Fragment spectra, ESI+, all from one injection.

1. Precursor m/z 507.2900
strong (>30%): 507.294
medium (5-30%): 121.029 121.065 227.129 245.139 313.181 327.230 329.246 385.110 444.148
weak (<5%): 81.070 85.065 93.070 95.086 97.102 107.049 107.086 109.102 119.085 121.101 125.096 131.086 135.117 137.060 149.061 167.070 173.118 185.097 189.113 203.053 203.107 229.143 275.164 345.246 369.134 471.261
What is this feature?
Ranked ion formulas (unconfirmed): C23H43N2O10+ (85% of fragment height). Fragments with one fitting formula: 173.118 C9H17O3+, 135.117 C10H15+, 131.086 C10H11+, 121.101 C9H13+, 121.065 C8H9O+, 119.085 C9H11+, 109.102 C8H13+, 107.086 C8H11+, 97.102 C7H13+, 95.086 C7H11+, 93.070 C7H9+, 81.070 C6H9+. tR 4.0 min.

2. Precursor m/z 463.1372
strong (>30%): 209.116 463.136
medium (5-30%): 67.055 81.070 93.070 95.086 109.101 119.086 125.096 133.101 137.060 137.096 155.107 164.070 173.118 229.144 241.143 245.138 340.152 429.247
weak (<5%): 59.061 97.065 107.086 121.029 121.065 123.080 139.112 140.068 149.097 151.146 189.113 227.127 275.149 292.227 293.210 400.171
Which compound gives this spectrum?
Fragments with one fitting formula: 149.097 C10H13O+, 139.112 C9H15O+, 133.101 C10H13+, 119.086 C9H11+, 109.101 C8H13+, 107.086 C8H11+, 97.065 C6H9O+, 95.086 C7H11+, 93.070 C7H9+, 81.070 C6H9+, 67.055 C5H7+, 59.061 C2H7N2+. tR 4.0 min.

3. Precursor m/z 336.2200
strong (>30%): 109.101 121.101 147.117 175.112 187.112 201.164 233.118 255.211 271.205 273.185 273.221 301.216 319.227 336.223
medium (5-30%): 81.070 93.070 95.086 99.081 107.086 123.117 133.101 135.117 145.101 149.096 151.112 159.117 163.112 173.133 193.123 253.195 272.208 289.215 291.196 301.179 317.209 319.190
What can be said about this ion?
Fragments with one fitting formula: 173.133 C13H17+, 159.117 C12H15+, 147.117 C11H15+, 145.101 C11H13+, 135.117 C10H15+, 133.101 C10H13+, 123.117 C9H15+, 121.101 C9H13+, 109.101 C8H13+, 107.086 C8H11+, 95.086 C7H11+, 93.070 C7H9+, 81.070 C6H9+. tR 4.4 min.

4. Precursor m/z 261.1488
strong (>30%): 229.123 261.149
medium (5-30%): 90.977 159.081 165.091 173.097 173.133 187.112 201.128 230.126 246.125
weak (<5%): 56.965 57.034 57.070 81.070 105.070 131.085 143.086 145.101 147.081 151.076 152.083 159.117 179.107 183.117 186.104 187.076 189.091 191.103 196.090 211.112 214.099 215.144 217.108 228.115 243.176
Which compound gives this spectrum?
Ion C16H21O3+, likely [M+H]+ of C16H20O3; structure open. Confidence 0.84. tR 4.5 min.
Peaks: 261.149 C16H21O3+ (precursor) | 246.125 C15H18O3+• | 229.123 C15H17O2+ loss of CH4O | 215.144 C15H19O+ loss of CH2O2 | 211.112 C15H15O+ loss of CH6O2 | 201.128 C14H17O+ loss of C2H4O2 | 189.091 C12H13O2+ loss of C4H8O | 187.112 C13H15O+ loss of C3H6O2 | 187.076 C12H11O2+ loss of C4H10O | 186.104 C13H14O+• | 183.117 C14H15+ loss of C2H6O3 | 179.107 C11H15O2+ loss of C5H6O | 173.133 C13H17+ loss of C3H4O3 | 173.097 C12H13O+ loss of C4H8O2 | 165.091 C10H13O2+ loss of C6H8O | 159.117 C12H15+ | 159.081 C11H11O+ | 152.083 C9H12O2+• | 151.076 C9H11O2+ | 147.081 C10H11O+ | 145.101 C11H13+ | 143.086 C11H11+ | 131.085 C10H11+ | 105.070 C8H9+ | 81.070 C6H9+ | 57.070 C4H9+ | 57.034 C3H5O+

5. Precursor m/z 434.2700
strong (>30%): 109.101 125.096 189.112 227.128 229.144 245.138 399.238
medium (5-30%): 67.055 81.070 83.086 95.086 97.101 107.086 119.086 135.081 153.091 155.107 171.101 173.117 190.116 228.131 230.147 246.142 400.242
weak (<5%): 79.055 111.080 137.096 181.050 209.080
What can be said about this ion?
Fragments with one fitting formula: 119.086 C9H11+, 109.101 C8H13+, 107.086 C8H11+, 97.101 C7H13+, 95.086 C7H11+, 83.086 C6H11+, 81.070 C6H9+, 67.055 C5H7+. tR 4.2 min.

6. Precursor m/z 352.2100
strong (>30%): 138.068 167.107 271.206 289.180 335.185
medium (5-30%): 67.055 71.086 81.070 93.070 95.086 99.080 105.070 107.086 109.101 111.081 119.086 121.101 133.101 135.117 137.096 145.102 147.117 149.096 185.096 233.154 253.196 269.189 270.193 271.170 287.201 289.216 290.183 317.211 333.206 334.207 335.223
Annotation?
Ranked ion formulas (unconfirmed): C19H30NO5+ (79% of fragment height). Mass differences fit NH3 to 335.185. Fragments with one fitting formula: 149.096 C10H13O+, 147.117 C11H15+, 145.102 C11H13+, 135.117 C10H15+, 133.101 C10H13+, 121.101 C9H13+, 119.086 C9H11+, 109.101 C8H13+, 107.086 C8H11+, 105.070 C8H9+, 95.086 C7H11+, 93.070 C7H9+, 81.070 C6H9+, 71.086 C5H11+, 67.055 C5H7+. tR 4.4 min.

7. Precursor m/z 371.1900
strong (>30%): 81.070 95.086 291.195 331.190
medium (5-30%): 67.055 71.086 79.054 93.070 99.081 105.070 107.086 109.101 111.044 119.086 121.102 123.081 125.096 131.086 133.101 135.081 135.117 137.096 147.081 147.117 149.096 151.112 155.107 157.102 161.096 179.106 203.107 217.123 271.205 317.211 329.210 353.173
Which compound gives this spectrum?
Fragments with one fitting formula: 157.102 C12H13+, 147.117 C11H15+, 135.117 C10H15+, 133.101 C10H13+, 131.086 C10H11+, 121.102 C9H13+, 119.086 C9H11+, 109.101 C8H13+, 107.086 C8H11+, 105.070 C8H9+, 99.081 C6H11O+, 95.086 C7H11+, 93.070 C7H9+, 81.070 C6H9+, 79.054 C6H7+, 71.086 C5H11+, 67.055 C5H7+. tR 4.2 min.

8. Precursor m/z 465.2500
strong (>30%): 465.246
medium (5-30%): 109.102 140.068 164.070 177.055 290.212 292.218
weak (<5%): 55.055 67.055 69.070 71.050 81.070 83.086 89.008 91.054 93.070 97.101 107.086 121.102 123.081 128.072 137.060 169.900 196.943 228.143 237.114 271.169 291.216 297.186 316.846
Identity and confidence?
Ranked ion formulas (unconfirmed): C26H33N4O4+ (83% of fragment height). Fragments with one fitting formula: 123.081 C8H11O+, 121.102 C9H13+, 109.102 C8H13+, 107.086 C8H11+, 97.101 C7H13+, 93.070 C7H9+, 91.054 C7H7+, 83.086 C6H11+, 81.070 C6H9+, 71.050 C4H7O+, 69.070 C5H9+, 67.055 C5H7+, 55.055 C4H7+. tR 4.3 min.

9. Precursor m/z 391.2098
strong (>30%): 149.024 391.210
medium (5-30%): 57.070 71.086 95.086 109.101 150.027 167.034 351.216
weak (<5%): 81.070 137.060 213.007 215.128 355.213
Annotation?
Tentative composition C20H32NaO6+. Confidence 0.67. tR 4.0 min.
Peaks: 391.210 C20H32NaO6+ (precursor) | 355.213 C19H31O6+ loss of CHNa | 215.128 C11H19O4+ | 167.034 C8H7O4+ | 149.024 C8H5O3+ | 137.060 C8H9O2+ | 109.101 C8H13+ | 95.086 C7H11+ | 81.070 C6H9+ | 71.086 C5H11+ | 57.070 C4H9+

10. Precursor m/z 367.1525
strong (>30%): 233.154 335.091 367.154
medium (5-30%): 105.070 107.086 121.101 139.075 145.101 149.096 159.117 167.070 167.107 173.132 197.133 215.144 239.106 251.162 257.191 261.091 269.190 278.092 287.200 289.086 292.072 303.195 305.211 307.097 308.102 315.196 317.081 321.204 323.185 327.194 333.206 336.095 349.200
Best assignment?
Ion formula C20H24NaO5+; adduct and structure open. Another ion of the same compound would help confirm this. tR 4.4 min.

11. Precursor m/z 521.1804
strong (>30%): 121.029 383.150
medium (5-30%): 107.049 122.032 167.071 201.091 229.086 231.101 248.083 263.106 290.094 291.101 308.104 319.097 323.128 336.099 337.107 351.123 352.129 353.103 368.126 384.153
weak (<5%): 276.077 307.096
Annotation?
Ion C29H29O9+, likely [M+H]+ of C29H28O9; structure open. Confidence 0.71. tR 4.0 min.
Peaks: 383.150 C22H23O6+ | 368.126 C21H20O6+• | 353.103 C20H17O6+ | 351.123 C21H19O5+ | 337.107 C20H17O5+ | 323.128 C20H19O4+ | 319.097 C20H15O4+ | 307.096 C19H15O4+ | 291.101 C19H15O3+ | 263.106 C18H15O2+ | 231.101 C14H15O3+ | 229.086 C14H13O3+ | 201.091 C13H13O2+ | 167.071 C9H11O3+ | 121.029 C7H5O2+ | 107.049 C7H7O+

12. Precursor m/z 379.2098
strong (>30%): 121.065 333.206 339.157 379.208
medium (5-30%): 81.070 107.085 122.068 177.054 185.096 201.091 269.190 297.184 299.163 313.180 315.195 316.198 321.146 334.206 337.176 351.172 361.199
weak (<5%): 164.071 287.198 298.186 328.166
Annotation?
Mass differences fit CH2O2 to 333.206, CH2O2 + H2O to 315.195. Fragments with one fitting formula: 107.085 C8H11+, 81.070 C6H9+. tR 4.0 min.

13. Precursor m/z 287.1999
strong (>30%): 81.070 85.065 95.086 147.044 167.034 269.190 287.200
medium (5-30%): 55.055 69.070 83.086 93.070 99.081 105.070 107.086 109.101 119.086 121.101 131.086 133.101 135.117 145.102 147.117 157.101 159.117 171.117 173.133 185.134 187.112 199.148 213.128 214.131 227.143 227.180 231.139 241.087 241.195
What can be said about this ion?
Ion formula C19H27O2+; adduct and structure open. This scan alone may not settle the call. Confidence 0.96. tR 4.5 min.
Peaks: 287.200 C19H27O2+ (precursor) | 269.190 C19H25O+ loss of H2O | 241.195 C18H25+ loss of CH2O2 | 231.139 C15H19O2+ loss of C4H8 | 227.180 C17H23+ loss of C2H4O2 | 227.143 C16H19O+ loss of C3H8O | 213.128 C15H17O+ loss of C4H10O | 199.148 C15H19+ loss of C4H8O2 | 187.112 C13H15O+ | 185.134 C14H17+ | 173.133 C13H17+ | 171.117 C13H15+ | 159.117 C12H15+ | 157.101 C12H13+ | 147.117 C11H15+ | 147.044 C9H7O2+ | 145.102 C11H13+ | 135.117 C10H15+ | 133.101 C10H13+ | 131.086 C10H11+ | 121.101 C9H13+ | 119.086 C9H11+ | 109.101 C8H13+ | 107.086 C8H11+ | 105.070 C8H9+ | 99.081 C6H11O+ | 95.086 C7H11+ | 93.070 C7H9+ | 85.065 C5H9O+ | 83.086 C6H11+ | 81.070 C6H9+ | 69.070 C5H9+ | 55.055 C4H7+

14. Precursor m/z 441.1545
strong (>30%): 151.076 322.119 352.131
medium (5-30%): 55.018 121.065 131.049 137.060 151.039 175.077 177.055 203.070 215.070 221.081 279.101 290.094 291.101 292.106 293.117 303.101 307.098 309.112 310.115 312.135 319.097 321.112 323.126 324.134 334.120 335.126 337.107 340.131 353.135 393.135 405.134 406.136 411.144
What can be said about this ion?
Mass differences fit 2 H2O to 405.134, C5H8O4 to 309.112. Fragments with one fitting formula: 55.018 C3H3O+. tR 4.0 min.

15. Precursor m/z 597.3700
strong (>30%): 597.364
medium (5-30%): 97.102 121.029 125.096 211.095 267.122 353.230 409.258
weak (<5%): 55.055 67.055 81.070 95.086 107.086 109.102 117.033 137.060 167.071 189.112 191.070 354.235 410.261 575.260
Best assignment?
Fragments with one fitting formula: 109.102 C8H13+, 107.086 C8H11+, 97.102 C7H13+, 95.086 C7H11+, 81.070 C6H9+, 67.055 C5H7+, 55.055 C4H7+. tR 4.5 min.

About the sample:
Mass spectrometer: Q Exactive
Run type: medium control
Material: bedding
Title: ONR RatStudy
Accession: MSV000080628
